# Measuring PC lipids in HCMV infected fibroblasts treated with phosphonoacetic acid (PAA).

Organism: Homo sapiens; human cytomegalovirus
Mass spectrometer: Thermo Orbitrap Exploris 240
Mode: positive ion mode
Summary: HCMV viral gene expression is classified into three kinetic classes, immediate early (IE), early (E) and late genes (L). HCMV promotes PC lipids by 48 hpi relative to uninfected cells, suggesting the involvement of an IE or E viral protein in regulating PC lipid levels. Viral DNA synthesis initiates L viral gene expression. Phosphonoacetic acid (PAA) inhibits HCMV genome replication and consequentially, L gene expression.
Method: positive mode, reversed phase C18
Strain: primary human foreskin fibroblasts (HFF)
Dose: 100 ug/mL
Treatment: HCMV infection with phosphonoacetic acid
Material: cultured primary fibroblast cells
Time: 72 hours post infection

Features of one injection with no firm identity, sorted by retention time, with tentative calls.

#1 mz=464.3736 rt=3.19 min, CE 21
LARGE (>30%): [74.0965 [C4H12N+]]
MEDIUM (10-30%): [85.0632, 450.3259, 313.2764 [C22H35N+•], 439.7966, 144.0965, 304.3544, 69.9918 [C2NO2+], 68.9532, 77.8700]
Assignment: Ion formula probably C28H50NO4+. This scan alone may not settle the call.

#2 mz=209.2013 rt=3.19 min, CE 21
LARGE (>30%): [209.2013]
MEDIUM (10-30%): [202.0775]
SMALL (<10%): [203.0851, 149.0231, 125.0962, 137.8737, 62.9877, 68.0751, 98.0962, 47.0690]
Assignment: Unknown.

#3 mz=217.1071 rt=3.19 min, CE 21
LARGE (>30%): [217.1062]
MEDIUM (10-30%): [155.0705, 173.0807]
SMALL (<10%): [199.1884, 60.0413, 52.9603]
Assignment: Formula candidates: C10H17O5+, score 0.50.
